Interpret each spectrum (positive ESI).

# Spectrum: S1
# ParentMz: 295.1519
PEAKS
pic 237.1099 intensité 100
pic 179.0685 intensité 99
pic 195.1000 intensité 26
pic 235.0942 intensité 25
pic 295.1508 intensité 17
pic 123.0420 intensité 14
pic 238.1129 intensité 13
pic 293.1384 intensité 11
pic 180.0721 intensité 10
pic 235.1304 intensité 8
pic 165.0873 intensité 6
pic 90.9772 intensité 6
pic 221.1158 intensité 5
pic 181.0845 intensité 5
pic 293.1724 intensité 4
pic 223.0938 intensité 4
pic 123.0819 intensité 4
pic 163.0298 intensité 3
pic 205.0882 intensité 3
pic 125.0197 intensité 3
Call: Ion formula probably C14H24NaO5+. Estimated probability 0.80. RT 616 s.
Annotated peaks: 295.1508 C14H24NaO5+ (precursor); 237.1099 C11H18NaO4+ (C3H6O lost); 235.1304 C12H20NaO3+ (C2H4O2 lost); 235.0942 C11H16NaO4+ (C3H8O lost); 223.0938 C10H16NaO4+ (C4H8O lost); 221.1158 C11H18NaO3+ (C3H6O2 lost); 195.1000 C9H16NaO3+; 181.0845 C8H14NaO3+; 179.0685 C8H12NaO3+; 123.0420 C5H8NaO2+
Structure candidates for C14H24O5 [M+Na]+, most likely first: 1,2-bis[(4S)-2,2-dimethyl-1,3-dioxolan-4-yl]but-3-en-2-ol, C=CC(O)(CC1COC(C)(C)O1)C1COC(C)(C)O1, p=16%; other, p=84%

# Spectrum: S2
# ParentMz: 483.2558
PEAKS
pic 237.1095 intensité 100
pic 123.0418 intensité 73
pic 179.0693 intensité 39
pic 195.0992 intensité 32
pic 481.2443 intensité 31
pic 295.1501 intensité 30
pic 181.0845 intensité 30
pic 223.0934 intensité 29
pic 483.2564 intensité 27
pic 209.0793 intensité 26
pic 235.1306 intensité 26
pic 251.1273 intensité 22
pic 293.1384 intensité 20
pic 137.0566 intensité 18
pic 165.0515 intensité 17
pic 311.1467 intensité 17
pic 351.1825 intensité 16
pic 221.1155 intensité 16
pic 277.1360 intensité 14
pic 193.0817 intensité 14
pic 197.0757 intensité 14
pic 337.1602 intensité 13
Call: Ion formula probably C23H40NaO9+. This scan alone may not settle the call. Estimated probability 0.72. RT 622 s.
Annotated peaks: 483.2564 C23H40NaO9+ (precursor); 311.1467 C14H24NaO6+; 293.1384 C14H22NaO5+; 237.1095 C11H18NaO4+; 235.1306 C12H20NaO3+; 223.0934 C10H16NaO4+; 221.1155 C11H18NaO3+; 209.0793 C9H14NaO4+; 195.0992 C9H16NaO3+; 181.0845 C8H14NaO3+; 179.0693 C8H12NaO3+; 165.0515 C7H10NaO3+; 137.0566 C6H10NaO2+; 123.0418 C5H8NaO2+

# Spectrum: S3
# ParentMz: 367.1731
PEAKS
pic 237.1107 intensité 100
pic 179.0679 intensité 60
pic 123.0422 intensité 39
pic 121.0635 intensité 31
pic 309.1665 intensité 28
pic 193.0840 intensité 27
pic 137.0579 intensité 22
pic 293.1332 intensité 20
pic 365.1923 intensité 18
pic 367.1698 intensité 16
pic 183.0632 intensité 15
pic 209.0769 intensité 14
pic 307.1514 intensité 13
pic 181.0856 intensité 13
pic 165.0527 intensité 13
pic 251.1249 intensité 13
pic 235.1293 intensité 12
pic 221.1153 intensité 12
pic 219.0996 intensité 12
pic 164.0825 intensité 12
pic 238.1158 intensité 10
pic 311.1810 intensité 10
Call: C17H28NaO7+; most likely C17H28O7 as [M+Na]+. No structure assigned. This scan alone may not settle the call. Estimated probability 0.76. RT 623 s.
Annotated peaks: 367.1698 C17H28NaO7+ (precursor); 309.1665 C15H26NaO5+ (C2H2O2 lost); 307.1514 C15H24NaO5+ (C2H4O2 lost); 251.1249 C12H20NaO4+; 237.1107 C11H18NaO4+; 221.1153 C11H18NaO3+; 219.0996 C11H16NaO3+; 193.0840 C9H14NaO3+; 183.0632 C7H12NaO4+; 181.0856 C10H13O3+; 179.0679 C8H12NaO3+; 165.0527 C7H10NaO3+; 164.0825 C10H12O2+•; 137.0579 C6H10NaO2+; 123.0422 C5H8NaO2+; 121.0635 C6H10NaO+

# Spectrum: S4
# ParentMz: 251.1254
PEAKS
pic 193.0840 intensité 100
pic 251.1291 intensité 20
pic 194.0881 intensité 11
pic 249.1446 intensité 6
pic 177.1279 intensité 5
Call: Ion formula probably C12H20NaO4+. Estimated probability 0.88. RT 625 s.
Annotated peaks: 251.1291 C12H20NaO4+ (precursor); 193.0840 C9H14NaO3+ (C3H6O lost); 177.1279 C12H17O+ (H3NaO3 lost)

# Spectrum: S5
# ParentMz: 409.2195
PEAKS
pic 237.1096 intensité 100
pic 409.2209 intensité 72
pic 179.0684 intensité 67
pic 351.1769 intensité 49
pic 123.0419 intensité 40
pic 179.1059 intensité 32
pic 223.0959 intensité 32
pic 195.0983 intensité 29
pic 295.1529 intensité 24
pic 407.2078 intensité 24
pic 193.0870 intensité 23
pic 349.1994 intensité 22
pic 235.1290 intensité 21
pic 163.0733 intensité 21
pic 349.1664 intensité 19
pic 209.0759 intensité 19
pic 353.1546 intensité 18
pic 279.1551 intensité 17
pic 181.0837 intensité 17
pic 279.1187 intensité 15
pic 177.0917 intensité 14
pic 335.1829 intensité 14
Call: Ion formula probably C20H34NaO7+. This spectrum alone may not be enough to confirm it. Estimated probability 0.66. RT 635 s.
Annotated peaks: 409.2209 C20H34NaO7+ (precursor); 351.1769 C17H28NaO6+ (C3H6O lost); 349.1994 C18H30NaO5+ (C2H4O2 lost); 335.1829 C17H28NaO5+ (C3H6O2 lost); 237.1096 C11H18NaO4+; 195.0983 C9H16NaO3+; 193.0870 C11H13O3+; 181.0837 C8H14NaO3+; 179.0684 C8H12NaO3+; 177.0917 C11H13O2+; 163.0733 C8H12NaO2+; 123.0419 C5H8NaO2+

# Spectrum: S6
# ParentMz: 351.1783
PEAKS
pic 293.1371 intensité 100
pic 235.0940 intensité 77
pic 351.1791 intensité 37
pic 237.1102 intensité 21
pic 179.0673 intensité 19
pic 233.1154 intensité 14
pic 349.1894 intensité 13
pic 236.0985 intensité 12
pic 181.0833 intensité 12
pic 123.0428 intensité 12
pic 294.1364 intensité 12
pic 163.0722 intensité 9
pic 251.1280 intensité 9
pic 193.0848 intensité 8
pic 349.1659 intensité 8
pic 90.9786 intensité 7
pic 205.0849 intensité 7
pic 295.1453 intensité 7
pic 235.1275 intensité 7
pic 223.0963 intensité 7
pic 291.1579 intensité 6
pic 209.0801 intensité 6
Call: C17H28NaO6+; most likely C17H28O6 as [M+Na]+. No structure assigned. Estimated probability 0.83. RT 636 s.
Annotated peaks: 351.1791 C17H28NaO6+ (precursor); 291.1579 C15H24NaO4+ (C2H4O2 lost); 251.1280 C14H19O4+; 237.1102 C11H18NaO4+; 235.0940 C11H16NaO4+; 233.1154 C12H18NaO3+; 205.0849 C10H14NaO3+; 193.0848 C9H14NaO3+; 181.0833 C8H14NaO3+; 179.0673 C8H12NaO3+; 123.0428 C5H8NaO2+; 90.9786 C3NaO2+

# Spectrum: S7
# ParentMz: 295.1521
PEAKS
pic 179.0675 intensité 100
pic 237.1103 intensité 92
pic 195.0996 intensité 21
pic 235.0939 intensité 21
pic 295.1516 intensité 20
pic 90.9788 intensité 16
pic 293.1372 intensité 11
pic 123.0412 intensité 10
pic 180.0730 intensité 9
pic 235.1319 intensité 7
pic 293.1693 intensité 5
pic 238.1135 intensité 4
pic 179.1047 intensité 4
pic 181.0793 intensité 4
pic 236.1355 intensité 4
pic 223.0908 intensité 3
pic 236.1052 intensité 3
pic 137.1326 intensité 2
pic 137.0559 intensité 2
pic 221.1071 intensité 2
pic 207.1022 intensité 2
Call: Ion formula probably C14H24NaO5+. Estimated probability 0.80. RT 649 s.
Annotated peaks: 295.1516 C14H24NaO5+ (precursor); 237.1103 C11H18NaO4+ (C3H6O lost); 235.1319 C12H20NaO3+ (C2H4O2 lost); 235.0939 C11H16NaO4+ (C3H8O lost); 195.0996 C9H16NaO3+; 179.1047 C9H16NaO2+; 179.0675 C8H12NaO3+; 123.0412 C5H8NaO2+; 90.9788 C3NaO2+
Structure candidates for C14H24O5 [M+Na]+, most likely first: 1,2-bis[(4S)-2,2-dimethyl-1,3-dioxolan-4-yl]but-3-en-2-ol, C=CC(O)(CC1COC(C)(C)O1)C1COC(C)(C)O1, p=16%; other, p=84%

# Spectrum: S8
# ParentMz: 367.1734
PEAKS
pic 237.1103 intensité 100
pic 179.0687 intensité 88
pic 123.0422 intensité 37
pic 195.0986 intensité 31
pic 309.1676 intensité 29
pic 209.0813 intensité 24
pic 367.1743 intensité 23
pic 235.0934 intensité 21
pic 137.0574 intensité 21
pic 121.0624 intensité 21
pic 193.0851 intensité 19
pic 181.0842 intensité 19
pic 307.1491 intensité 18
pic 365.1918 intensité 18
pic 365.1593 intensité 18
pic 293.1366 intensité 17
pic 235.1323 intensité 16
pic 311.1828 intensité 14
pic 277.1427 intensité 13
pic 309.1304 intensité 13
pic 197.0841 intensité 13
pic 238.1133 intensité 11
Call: C17H28NaO7+; most likely C17H28O7 as [M+Na]+. No structure assigned. This scan alone may not settle the call. Estimated probability 0.79. RT 652 s.
Annotated peaks: 367.1743 C17H28NaO7+ (precursor); 311.1828 C15H28NaO5+ (C2O2 lost); 309.1676 C15H26NaO5+ (C2H2O2 lost); 309.1304 C14H22NaO6+ (C3H6O lost); 293.1366 C14H22NaO5+ (C3H6O2 lost); 237.1103 C11H18NaO4+; 235.1323 C12H20NaO3+; 235.0934 C11H16NaO4+; 209.0813 C11H13O4+; 195.0986 C9H16NaO3+; 181.0842 C8H14NaO3+; 179.0687 C8H12NaO3+; 137.0574 C6H10NaO2+; 123.0422 C5H8NaO2+; 121.0624 C6H10NaO+

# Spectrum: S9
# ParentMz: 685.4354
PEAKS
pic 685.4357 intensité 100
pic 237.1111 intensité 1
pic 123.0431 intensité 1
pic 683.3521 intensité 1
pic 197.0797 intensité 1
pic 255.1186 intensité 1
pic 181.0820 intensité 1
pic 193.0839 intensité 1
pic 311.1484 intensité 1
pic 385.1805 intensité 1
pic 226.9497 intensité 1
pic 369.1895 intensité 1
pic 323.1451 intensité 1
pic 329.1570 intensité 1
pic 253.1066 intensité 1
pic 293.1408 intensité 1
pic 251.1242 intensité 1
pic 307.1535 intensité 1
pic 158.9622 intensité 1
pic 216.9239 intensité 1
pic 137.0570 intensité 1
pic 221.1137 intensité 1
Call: The ion is C42H63NaO4P+. Another ion of the same compound would help confirm this. RT 659 s.

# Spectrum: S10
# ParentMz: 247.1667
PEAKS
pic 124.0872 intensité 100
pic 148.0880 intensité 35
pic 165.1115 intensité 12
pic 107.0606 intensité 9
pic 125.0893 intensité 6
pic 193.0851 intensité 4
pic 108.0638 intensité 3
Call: Ion formula probably C12H19N6+. Estimated probability 0.74. RT 661 s.
Annotated peaks: 148.0880 C8H10N3+ (C4H9N3 lost); 124.0872 C6H10N3+; 107.0606 C6H7N2+

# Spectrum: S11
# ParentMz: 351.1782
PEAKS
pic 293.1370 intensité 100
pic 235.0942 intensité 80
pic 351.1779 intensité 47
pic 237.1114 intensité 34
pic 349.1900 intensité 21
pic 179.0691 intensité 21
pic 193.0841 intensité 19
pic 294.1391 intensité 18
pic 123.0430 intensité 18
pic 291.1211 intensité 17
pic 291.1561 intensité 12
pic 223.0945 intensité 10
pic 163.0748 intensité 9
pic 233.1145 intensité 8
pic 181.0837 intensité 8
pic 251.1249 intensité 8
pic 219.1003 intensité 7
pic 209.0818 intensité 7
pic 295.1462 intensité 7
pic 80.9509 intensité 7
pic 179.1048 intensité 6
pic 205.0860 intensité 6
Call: C17H28NaO6+; most likely C17H28O6 as [M+Na]+. No structure assigned. Estimated probability 0.83. RT 666 s.
Annotated peaks: 351.1779 C17H28NaO6+ (precursor); 293.1370 C14H22NaO5+ (C3H6O lost); 291.1561 C15H24NaO4+ (C2H4O2 lost); 291.1211 C14H20NaO5+ (C3H8O lost); 251.1249 C12H20NaO4+; 235.0942 C11H16NaO4+; 233.1145 C12H18NaO3+; 223.0945 C10H16NaO4+; 219.1003 C11H16NaO3+; 209.0818 C11H13O4+; 193.0841 C9H14NaO3+; 181.0837 C8H14NaO3+; 179.1048 C9H16NaO2+; 179.0691 C8H12NaO3+; 163.0748 C10H11O2+; 123.0430 C5H8NaO2+

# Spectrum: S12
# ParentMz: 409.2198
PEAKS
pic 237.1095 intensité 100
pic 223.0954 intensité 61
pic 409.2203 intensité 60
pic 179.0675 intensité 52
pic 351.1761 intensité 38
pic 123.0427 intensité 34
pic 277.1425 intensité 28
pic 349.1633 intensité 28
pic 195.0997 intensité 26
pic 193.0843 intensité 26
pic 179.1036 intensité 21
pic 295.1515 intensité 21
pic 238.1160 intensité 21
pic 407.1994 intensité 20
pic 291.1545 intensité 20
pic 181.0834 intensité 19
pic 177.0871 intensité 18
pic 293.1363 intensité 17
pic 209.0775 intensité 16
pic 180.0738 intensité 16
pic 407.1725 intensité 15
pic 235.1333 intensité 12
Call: Ion formula probably C20H34NaO7+. This spectrum alone may not be enough to confirm it. Estimated probability 0.55. RT 668 s.
Annotated peaks: 409.2203 C20H34NaO7+ (precursor); 349.1633 C17H26NaO6+ (C3H8O lost); 295.1515 C14H24NaO5+; 293.1363 C14H22NaO5+; 277.1425 C14H22NaO4+; 237.1095 C11H18NaO4+; 235.1333 C14H19O3+; 223.0954 C10H16NaO4+; 195.0997 C9H16NaO3+; 193.0843 C9H14NaO3+; 181.0834 C8H14NaO3+; 179.1036 C9H16NaO2+; 179.0675 C8H12NaO3+; 123.0427 C5H8NaO2+

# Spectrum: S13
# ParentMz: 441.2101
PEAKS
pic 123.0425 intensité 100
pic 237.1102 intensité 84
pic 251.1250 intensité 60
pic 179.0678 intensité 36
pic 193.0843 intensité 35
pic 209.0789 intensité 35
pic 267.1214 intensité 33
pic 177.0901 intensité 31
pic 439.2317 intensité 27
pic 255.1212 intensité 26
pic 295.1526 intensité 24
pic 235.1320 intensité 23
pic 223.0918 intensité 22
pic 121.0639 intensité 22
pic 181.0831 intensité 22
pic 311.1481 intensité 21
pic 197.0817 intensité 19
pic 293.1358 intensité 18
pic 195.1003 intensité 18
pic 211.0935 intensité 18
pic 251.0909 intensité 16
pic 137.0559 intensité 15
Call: C20H34NaO9+; most likely C20H34O9 as [M+Na]+. No structure assigned. This scan alone may not settle the call. Estimated probability 0.77. RT 670 s.
Annotated peaks: 295.1526 C14H24NaO5+; 293.1358 C14H22NaO5+; 267.1214 C12H20NaO5+; 255.1212 C11H20NaO5+; 251.1250 C12H20NaO4+; 251.0909 C11H16NaO5+; 237.1102 C11H18NaO4+; 211.0935 C9H16NaO4+; 209.0789 C9H14NaO4+; 197.0817 C10H13O4+; 195.1003 C9H16NaO3+; 193.0843 C9H14NaO3+; 181.0831 C8H14NaO3+; 179.0678 C8H12NaO3+; 177.0901 C9H14NaO2+; 123.0425 C5H8NaO2+; 121.0639 C6H10NaO+

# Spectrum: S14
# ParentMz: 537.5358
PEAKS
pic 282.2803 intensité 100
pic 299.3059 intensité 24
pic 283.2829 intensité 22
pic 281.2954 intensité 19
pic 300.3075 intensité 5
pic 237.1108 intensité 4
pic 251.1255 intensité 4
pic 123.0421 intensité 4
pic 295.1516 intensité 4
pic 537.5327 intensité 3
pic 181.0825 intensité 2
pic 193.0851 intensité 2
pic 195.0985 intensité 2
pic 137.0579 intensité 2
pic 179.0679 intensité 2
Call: C34H69N2O2+; most likely C34H68N2O2 as [M+H]+. No structure assigned. This scan alone may not settle the call. Estimated probability 0.74. RT 678 s.
Annotated peaks: 537.5327 C34H69N2O2+ (precursor); 299.3059 C18H39N2O+; 282.2803 C18H36NO+; 281.2954 C18H37N2+
Structure candidates for C34H68N2O2 [M+H]+, most likely first: N-[2-(hexadecanoylamino)ethyl]hexadecanamide, CCCCCCCCCCCCCCCC(=O)NCCNC(=O)CCCCCCCCCCCCCCC, p=16%; 2-hexyl-N-[2-(2-hexyldecanoylamino)ethyl]decanamide, CCCCCCCCC(CCCCCC)C(=O)NCCNC(=O)C(CCCCCC)CCCCCCCC, p=3%; other, p=81%

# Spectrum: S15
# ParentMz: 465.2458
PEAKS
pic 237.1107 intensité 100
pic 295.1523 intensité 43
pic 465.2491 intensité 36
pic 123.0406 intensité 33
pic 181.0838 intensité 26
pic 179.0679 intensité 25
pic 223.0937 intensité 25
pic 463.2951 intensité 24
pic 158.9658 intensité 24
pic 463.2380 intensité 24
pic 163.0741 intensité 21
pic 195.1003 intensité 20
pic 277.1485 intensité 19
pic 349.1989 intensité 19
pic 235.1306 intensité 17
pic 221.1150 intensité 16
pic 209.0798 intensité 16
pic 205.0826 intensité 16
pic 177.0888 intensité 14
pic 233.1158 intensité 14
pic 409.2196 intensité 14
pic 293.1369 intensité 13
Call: Ion formula probably C23H38NaO8+. This spectrum alone may not be enough to confirm it. Estimated probability 0.53. RT 680 s.
Annotated peaks: 465.2491 C23H38NaO8+ (precursor); 409.2196 C20H34NaO7+ (C3H4O lost); 349.1989 C18H30NaO5+; 295.1523 C14H24NaO5+; 293.1369 C14H22NaO5+; 237.1107 C11H18NaO4+; 235.1306 C12H20NaO3+; 233.1158 C12H18NaO3+; 223.0937 C10H16NaO4+; 221.1150 C11H18NaO3+; 209.0798 C9H14NaO4+; 205.0826 C10H14NaO3+; 195.1003 C9H16NaO3+; 181.0838 C8H14NaO3+; 179.0679 C8H12NaO3+; 177.0888 C9H14NaO2+; 163.0741 C8H12NaO2+

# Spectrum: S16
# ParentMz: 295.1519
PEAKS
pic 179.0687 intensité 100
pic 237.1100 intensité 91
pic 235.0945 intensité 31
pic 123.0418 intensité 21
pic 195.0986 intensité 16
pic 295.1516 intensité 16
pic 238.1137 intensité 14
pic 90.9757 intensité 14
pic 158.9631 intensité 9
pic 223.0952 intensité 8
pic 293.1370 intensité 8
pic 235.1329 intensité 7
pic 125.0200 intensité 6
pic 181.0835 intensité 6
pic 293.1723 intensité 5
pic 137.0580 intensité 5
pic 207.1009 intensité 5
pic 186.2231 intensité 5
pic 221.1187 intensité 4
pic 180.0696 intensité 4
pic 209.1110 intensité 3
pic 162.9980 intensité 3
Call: Ion formula probably C14H24NaO5+. Estimated probability 0.80. RT 680 s.
Annotated peaks: 295.1516 C14H24NaO5+ (precursor); 237.1100 C11H18NaO4+ (C3H6O lost); 235.0945 C11H16NaO4+ (C3H8O lost); 223.0952 C10H16NaO4+ (C4H8O lost); 221.1187 C13H17O3+ (CH7NaO2 lost); 195.0986 C9H16NaO3+; 181.0835 C8H14NaO3+; 179.0687 C8H12NaO3+; 137.0580 C6H10NaO2+; 123.0418 C5H8NaO2+
Structure candidates for C14H24O5 [M+Na]+, most likely first: 1,2-bis[(4S)-2,2-dimethyl-1,3-dioxolan-4-yl]but-3-en-2-ol, C=CC(O)(CC1COC(C)(C)O1)C1COC(C)(C)O1, p=16%; other, p=84%

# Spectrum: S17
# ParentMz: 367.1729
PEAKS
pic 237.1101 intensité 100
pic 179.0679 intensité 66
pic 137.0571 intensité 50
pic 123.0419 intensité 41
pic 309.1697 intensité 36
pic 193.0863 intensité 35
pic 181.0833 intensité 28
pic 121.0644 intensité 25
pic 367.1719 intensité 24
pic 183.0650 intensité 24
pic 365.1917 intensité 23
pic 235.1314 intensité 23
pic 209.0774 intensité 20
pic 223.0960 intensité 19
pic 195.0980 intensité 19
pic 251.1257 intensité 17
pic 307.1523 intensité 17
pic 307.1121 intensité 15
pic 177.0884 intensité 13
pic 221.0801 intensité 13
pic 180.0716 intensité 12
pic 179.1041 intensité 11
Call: C17H28NaO7+; most likely C17H28O7 as [M+Na]+. No structure assigned. Estimated probability 0.81. RT 684 s.
Annotated peaks: 367.1719 C17H28NaO7+ (precursor); 307.1523 C15H24NaO5+ (C2H4O2 lost); 251.1257 C12H20NaO4+; 237.1101 C11H18NaO4+; 235.1314 C12H20NaO3+; 221.0801 C10H14NaO4+; 193.0863 C11H13O3+; 183.0650 C9H11O4+; 181.0833 C8H14NaO3+; 179.1041 C9H16NaO2+; 179.0679 C8H12NaO3+; 177.0884 C9H14NaO2+; 137.0571 C6H10NaO2+; 123.0419 C5H8NaO2+; 121.0644 C8H9O+

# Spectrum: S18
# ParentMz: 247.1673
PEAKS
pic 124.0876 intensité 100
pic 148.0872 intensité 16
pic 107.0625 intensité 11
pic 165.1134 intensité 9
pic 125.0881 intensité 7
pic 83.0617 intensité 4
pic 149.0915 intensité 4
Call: Ion formula probably C12H19N6+. Estimated probability 0.74. RT 694 s.
Annotated peaks: 165.1134 C8H13N4+ (C4H6N2 lost); 148.0872 C8H10N3+ (C4H9N3 lost); 124.0876 C6H10N3+; 83.0617 C4H7N2+

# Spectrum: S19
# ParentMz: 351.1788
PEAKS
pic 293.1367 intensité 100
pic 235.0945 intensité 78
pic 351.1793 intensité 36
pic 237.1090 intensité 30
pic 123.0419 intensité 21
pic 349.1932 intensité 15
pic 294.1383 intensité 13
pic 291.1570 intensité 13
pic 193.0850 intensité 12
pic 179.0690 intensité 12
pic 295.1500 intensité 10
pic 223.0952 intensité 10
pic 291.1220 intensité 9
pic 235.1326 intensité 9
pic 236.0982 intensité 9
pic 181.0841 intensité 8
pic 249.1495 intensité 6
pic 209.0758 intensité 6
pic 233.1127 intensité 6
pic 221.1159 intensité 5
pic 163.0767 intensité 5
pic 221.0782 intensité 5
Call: C17H28NaO6+; most likely C17H28O6 as [M+Na]+. No structure assigned. Estimated probability 0.83. RT 697 s.
Annotated peaks: 351.1793 C17H28NaO6+ (precursor); 293.1367 C14H22NaO5+ (C3H6O lost); 291.1570 C15H24NaO4+ (C2H4O2 lost); 291.1220 C14H20NaO5+ (C3H8O lost); 249.1495 C15H21O3+; 237.1090 C11H18NaO4+; 235.0945 C11H16NaO4+; 223.0952 C10H16NaO4+; 221.1159 C11H18NaO3+; 221.0782 C10H14NaO4+; 193.0850 C9H14NaO3+; 181.0841 C8H14NaO3+; 179.0690 C8H12NaO3+; 163.0767 C10H11O2+; 123.0419 C5H8NaO2+

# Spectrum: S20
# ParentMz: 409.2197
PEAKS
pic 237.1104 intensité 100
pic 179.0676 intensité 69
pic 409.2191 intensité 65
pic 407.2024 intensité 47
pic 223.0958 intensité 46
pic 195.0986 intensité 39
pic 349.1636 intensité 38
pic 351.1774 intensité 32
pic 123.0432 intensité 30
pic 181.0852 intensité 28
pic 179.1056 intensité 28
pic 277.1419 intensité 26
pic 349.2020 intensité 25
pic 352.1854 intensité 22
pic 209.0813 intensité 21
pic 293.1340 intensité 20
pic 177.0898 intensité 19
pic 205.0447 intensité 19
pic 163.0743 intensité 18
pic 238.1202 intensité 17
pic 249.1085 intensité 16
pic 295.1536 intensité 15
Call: Ion formula probably C20H34NaO7+. This scan alone may not settle the call. Estimated probability 0.74. RT 697 s.
Annotated peaks: 409.2191 C20H34NaO7+ (precursor); 351.1774 C17H28NaO6+ (C3H6O lost); 349.1636 C17H26NaO6+ (C3H8O lost); 277.1419 C14H22NaO4+; 238.1202 C13H18O4+•; 237.1104 C11H18NaO4+; 209.0813 C11H13O4+; 195.0986 C9H16NaO3+; 179.1056 C9H16NaO2+; 179.0676 C8H12NaO3+; 177.0898 C9H14NaO2+; 163.0743 C8H12NaO2+; 123.0432 C5H8NaO2+

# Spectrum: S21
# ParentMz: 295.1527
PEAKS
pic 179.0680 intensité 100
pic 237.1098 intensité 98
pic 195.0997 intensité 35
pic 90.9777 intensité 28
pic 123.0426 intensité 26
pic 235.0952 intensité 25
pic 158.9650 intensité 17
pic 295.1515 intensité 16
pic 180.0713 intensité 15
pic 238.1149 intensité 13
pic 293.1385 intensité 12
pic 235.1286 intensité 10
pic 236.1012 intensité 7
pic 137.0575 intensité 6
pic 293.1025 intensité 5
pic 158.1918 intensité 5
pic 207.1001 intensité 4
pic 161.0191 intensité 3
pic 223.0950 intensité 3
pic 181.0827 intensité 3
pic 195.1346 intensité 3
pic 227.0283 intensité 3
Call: Ion formula probably C14H24NaO5+. Estimated probability 0.80. RT 713 s.
Annotated peaks: 295.1515 C14H24NaO5+ (precursor); 237.1098 C11H18NaO4+ (C3H6O lost); 235.0952 C11H16NaO4+ (C3H8O lost); 195.0997 C9H16NaO3+; 179.0680 C8H12NaO3+; 137.0575 C6H10NaO2+; 123.0426 C5H8NaO2+
Structure candidates for C14H24O5 [M+Na]+, most likely first: 1,2-bis[(4S)-2,2-dimethyl-1,3-dioxolan-4-yl]but-3-en-2-ol, C=CC(O)(CC1COC(C)(C)O1)C1COC(C)(C)O1, p=16%; other, p=84%

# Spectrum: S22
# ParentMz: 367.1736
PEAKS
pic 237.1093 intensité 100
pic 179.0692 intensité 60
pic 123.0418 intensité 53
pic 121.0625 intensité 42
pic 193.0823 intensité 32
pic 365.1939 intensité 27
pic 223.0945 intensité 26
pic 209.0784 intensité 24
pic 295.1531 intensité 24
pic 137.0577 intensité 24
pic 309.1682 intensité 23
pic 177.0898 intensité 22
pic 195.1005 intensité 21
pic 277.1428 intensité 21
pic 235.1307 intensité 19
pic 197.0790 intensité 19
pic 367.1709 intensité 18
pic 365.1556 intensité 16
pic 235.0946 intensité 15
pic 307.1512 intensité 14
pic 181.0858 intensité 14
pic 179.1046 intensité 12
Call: C17H28NaO7+; most likely C17H28O7 as [M+Na]+. No structure assigned. This scan alone may not settle the call. Estimated probability 0.79. RT 716 s.
Annotated peaks: 367.1709 C17H28NaO7+ (precursor); 309.1682 C15H26NaO5+ (C2H2O2 lost); 307.1512 C15H24NaO5+ (C2H4O2 lost); 237.1093 C11H18NaO4+; 235.1307 C12H20NaO3+; 235.0946 C11H16NaO4+; 223.0945 C10H16NaO4+; 209.0784 C9H14NaO4+; 197.0790 C8H14NaO4+; 195.1005 C9H16NaO3+; 181.0858 C10H13O3+; 179.1046 C9H16NaO2+; 179.0692 C8H12NaO3+; 177.0898 C9H14NaO2+; 137.0577 C6H10NaO2+; 123.0418 C5H8NaO2+; 121.0625 C6H10NaO+

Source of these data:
Organism or sample type: Ceratotherium simum simum
Instrument: maXis
Study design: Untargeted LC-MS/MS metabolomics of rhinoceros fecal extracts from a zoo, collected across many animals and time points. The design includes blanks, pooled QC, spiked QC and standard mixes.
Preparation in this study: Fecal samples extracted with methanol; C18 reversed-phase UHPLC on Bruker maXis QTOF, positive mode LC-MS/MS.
Extract: methanol
Material: feces
Method: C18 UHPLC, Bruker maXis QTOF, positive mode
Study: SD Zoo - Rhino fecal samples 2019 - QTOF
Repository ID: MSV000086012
